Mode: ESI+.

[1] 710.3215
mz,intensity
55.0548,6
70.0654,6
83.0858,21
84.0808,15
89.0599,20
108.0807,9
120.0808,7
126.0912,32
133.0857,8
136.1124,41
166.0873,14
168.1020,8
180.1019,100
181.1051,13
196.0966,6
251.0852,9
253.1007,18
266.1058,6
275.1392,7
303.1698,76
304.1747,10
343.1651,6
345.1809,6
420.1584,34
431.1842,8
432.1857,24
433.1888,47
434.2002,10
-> Small ions: 136.1124 C9H14N+, 120.0808 C8H10N+, 108.0807 C7H10N+, 89.0599 C4H9O2+, 84.0808 C5H10N+, 83.0858 C6H11+, 70.0654 C4H8N+, 55.0548 C4H7+. Often a marker: 89.0599 (polyethylene glycol unit), 84.0808 (lysine or pipecolate immonium); isomers are possible. Eluted at 4.0 min.

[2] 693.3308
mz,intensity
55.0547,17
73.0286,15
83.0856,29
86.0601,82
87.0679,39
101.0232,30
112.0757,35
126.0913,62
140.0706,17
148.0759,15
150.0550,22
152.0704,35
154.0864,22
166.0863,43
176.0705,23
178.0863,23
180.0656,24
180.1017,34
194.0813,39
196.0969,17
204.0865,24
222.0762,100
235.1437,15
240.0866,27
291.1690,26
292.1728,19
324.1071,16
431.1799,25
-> Small ions: 154.0864 C8H12NO2+, 140.0706 C7H10NO2+, 126.0913 C7H12NO+, 112.0757 C6H10NO+, 101.0232 C4H5O3+, 86.0601 C4H8NO+, 83.0856 C6H11+, 73.0286 C3H5O2+, 55.0547 C4H7+. Eluted at 4.2 min.

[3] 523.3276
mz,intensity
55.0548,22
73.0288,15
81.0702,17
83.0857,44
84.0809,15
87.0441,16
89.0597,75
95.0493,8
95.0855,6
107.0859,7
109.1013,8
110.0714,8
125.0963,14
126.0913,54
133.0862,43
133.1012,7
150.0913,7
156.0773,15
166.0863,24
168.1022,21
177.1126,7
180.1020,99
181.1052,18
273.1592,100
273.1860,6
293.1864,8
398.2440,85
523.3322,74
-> Small ions: 150.0913 C9H12NO+, 133.1012 C10H13+, 133.0862 C6H13O3+, 125.0963 C8H13O+, 109.1013 C8H13+, 107.0859 C8H11+, 95.0855 C7H11+, 95.0493 C6H7O+, 89.0597 C4H9O2+, 87.0441 C4H7O2+, 84.0809 C5H10N+, 83.0857 C6H11+, 81.0702 C6H9+, 73.0288 C3H5O2+, 55.0548 C4H7+. Often a marker: 133.0862 (polyethylene glycol unit), 89.0597 (polyethylene glycol unit), 84.0809 (lysine or pipecolate immonium); isomers are possible. Eluted at 4.0 min.

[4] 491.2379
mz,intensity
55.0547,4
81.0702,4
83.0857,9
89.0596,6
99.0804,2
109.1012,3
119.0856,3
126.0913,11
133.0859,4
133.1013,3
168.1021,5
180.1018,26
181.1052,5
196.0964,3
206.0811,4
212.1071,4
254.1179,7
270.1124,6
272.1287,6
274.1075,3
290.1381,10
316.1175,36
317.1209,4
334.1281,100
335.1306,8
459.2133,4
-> Small ions: 126.0913 C7H12NO+, 89.0596 C4H9O2+, 83.0857 C6H11+. Eluted at 4.1 min.

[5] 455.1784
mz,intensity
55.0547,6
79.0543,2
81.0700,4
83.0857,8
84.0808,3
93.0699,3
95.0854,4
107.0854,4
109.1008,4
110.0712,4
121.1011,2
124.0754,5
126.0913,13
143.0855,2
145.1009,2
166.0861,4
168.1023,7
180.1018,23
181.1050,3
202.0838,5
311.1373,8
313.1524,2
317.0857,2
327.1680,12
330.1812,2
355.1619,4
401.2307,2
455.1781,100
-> Likely formula C22H28N2O7 ([M+Na]+, ion C22H28N2NaO7+). Eluted at 4.1 min.
Fragment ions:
  55.0547 = C4H7+
  79.0543 = C6H7+
  81.0700 = C6H9+
  83.0857 = C6H11+
  84.0808 = C5H10N+
  93.0699 = C7H9+
  95.0854 = C7H11+
  107.0854 = C8H11+
  109.1008 = C8H13+
  121.1011 = C9H13+
  124.0754 = C7H10NO+
  126.0913 = C7H12NO+
  143.0855 = C11H11+
  145.1009 = C11H13+
  166.0861 = C9H12NO2+
  168.1023 = C9H14NO2+
  180.1018 = C10H14NO2+
  202.0838 = C10H13NNaO2+
  311.1373 = C16H20N2NaO3+ (C6H8O4 lost)
  313.1524 = C16H22N2NaO3+ (C6H6O4 lost)
  327.1680 = C17H24N2NaO3+ (C5H4O4 lost)
  330.1812 = C21H25NNaO+ (CH3NO6 lost)
  355.1619 = C18H24N2NaO4+ (C4H4O3 lost)
  455.1781 = C22H28N2NaO7+ (precursor)

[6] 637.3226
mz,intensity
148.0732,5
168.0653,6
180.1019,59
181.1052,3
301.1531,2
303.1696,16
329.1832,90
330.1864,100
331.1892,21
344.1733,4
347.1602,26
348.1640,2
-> Ion formula probably C34H45N4O8+. This ion alone may not settle the call. Eluted at 4.1 min.
Fragment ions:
  168.0653 = C8H10NO3+
  180.1019 = C10H14NO2+
  303.1696 = C17H23N2O3+
  347.1602 = C18H23N2O5+

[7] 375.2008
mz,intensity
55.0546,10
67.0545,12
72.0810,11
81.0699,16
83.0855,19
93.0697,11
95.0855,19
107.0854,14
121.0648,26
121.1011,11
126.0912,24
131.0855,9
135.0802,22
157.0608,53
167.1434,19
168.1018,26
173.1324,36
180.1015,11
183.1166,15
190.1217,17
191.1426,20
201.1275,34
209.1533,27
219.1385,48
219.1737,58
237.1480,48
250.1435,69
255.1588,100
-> Ion formula probably C18H31O8+. Eluted at 4.1 min.
Fragment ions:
  55.0546 = C4H7+
  67.0545 = C5H7+
  81.0699 = C6H9+
  83.0855 = C6H11+
  93.0697 = C7H9+
  95.0855 = C7H11+
  107.0854 = C8H11+
  121.0648 = C8H9O+
  121.1011 = C9H13+
  131.0855 = C10H11+
  135.0802 = C9H11O+
  167.1434 = C11H19O+
  173.1324 = C13H17+
  183.1166 = C14H15+ (C4H16O8 lost)
  191.1426 = C13H19O+ (C5H12O7 lost)
  201.1275 = C14H17O+ (C4H14O7 lost)
  209.1533 = C13H21O2+ (C5H10O6 lost)
  219.1737 = C15H23O+ (C3H8O7 lost)
  237.1480 = C14H21O3+ (C4H10O5 lost)
  255.1588 = C14H23O4+ (C4H8O4 lost)

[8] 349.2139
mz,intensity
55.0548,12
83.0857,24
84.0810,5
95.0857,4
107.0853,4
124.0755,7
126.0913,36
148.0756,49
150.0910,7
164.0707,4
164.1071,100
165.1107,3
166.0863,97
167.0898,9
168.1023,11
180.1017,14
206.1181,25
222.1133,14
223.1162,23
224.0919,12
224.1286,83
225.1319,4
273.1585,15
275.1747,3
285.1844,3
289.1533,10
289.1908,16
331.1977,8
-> Small ions: 164.1071 C10H14NO+, 83.0857 C6H11+, 55.0548 C4H7+. Eluted at 4.0 min.

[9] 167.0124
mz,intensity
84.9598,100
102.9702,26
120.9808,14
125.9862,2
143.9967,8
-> Reads as calcium adduct ion (CaC5H7N2O2+). Eluted at 4.1 min.

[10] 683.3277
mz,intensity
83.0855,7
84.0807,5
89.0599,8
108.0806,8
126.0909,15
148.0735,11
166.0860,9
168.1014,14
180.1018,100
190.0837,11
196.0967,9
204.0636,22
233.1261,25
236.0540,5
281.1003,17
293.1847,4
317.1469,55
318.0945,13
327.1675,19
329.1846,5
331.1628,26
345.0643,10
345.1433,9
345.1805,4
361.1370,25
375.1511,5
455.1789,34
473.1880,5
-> Small ions: 108.0806 C7H10N+, 89.0599 C4H9O2+, 83.0855 C6H11+. Eluted at 4.1 min.

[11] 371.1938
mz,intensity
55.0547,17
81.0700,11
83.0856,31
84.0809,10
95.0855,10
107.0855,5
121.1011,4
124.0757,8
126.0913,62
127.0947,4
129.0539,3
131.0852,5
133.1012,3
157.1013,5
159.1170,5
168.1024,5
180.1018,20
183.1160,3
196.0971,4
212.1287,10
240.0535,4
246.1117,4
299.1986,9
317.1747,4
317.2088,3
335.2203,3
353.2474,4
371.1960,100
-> Small ions: 159.1170 C12H15+, 157.1013 C12H13+, 133.1012 C10H13+, 131.0852 C10H11+, 126.0913 C7H12NO+, 124.0757 C7H10NO+, 121.1011 C9H13+, 107.0855 C8H11+, 95.0855 C7H11+, 84.0809 C5H10N+, 83.0856 C6H11+, 81.0700 C6H9+, 55.0547 C4H7+. Often a marker: 84.0809 (lysine or pipecolate immonium); isomers are possible. Eluted at 4.0 min.

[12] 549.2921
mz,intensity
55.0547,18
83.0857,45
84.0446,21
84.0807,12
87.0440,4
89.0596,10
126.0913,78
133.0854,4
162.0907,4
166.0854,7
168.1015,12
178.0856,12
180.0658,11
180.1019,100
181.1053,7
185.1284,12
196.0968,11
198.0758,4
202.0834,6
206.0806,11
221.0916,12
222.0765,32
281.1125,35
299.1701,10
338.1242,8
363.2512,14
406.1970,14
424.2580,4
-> Small ions: 126.0913 C7H12NO+, 89.0596 C4H9O2+, 84.0807 C5H10N+, 84.0446 C4H6NO+, 83.0857 C6H11+, 55.0547 C4H7+. Often a marker: 84.0446 (glutamate or glutamine fragment); isomers are possible. Eluted at 4.1 min.

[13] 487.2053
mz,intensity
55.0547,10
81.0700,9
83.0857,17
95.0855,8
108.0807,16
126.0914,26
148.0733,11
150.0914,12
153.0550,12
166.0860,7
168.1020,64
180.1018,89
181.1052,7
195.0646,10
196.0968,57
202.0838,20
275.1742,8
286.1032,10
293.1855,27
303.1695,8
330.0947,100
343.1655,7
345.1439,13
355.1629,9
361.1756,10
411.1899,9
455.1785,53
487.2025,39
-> Precursor loses CH4O to 455.1785. Small ions: 153.0550 C8H9O3+, 150.0914 C9H12NO+, 126.0914 C7H12NO+, 108.0807 C7H10N+, 95.0855 C7H11+, 83.0857 C6H11+, 81.0700 C6H9+, 55.0547 C4H7+. Eluted at 4.0 min.

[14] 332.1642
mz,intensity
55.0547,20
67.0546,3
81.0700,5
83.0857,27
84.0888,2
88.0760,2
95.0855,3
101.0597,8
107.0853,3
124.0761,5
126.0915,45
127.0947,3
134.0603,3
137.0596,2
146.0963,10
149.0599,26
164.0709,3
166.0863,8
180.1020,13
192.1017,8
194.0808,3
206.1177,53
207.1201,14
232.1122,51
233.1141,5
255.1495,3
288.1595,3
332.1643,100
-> Formula candidates: C22H22NO2+ (87% of fragment height). The first would be C22H21NO2 as [M+H]+. If C22H22NO2+: main product ions: 232.1122 C17H14N+, 206.1177 C12H16NO2+, 192.1017 C11H14NO2+, 180.1020 C10H14NO2+, 166.0863 C9H12NO2+, 164.0709 C9H10NO2+, 149.0599 C9H9O2+, 146.0963 C10H12N+, 137.0596 C8H9O2+, 134.0603 C8H8NO+, 126.0915 C7H12NO+, 124.0761 C7H10NO+, 107.0853 C8H11+, 101.0597 C5H9O2+, 95.0855 C7H11+, 88.0760 C4H10NO+, 83.0857 C6H11+, 81.0700 C6H9+, 67.0546 C5H7+, 55.0547 C4H7+. Eluted at 4.0 min.

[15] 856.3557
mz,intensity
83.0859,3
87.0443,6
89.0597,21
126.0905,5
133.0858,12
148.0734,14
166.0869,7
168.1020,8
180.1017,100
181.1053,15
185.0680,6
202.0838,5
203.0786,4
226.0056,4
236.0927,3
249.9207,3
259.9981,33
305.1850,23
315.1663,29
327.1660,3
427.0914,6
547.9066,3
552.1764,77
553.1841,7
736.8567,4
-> Small ions: 166.0869 C9H12NO2+, 89.0597 C4H9O2+, 87.0443 C4H7O2+. Often a marker: 89.0597 (polyethylene glycol unit); isomers are possible. Eluted at 4.0 min.

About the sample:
Sample origin: Homo sapiens
MS platform: Q Exactive
Study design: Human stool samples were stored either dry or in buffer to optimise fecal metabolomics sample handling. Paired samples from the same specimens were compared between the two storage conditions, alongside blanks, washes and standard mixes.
This injection: method: C18 RP UHPLC positive, Q Exactive; treatment: stored dry (no buffer); material: stool
Title: Neurogerm Core buffer-stored samples.
Keywords: GNPS, Metabolomics, Stool, Feces, Buffered, Optimization
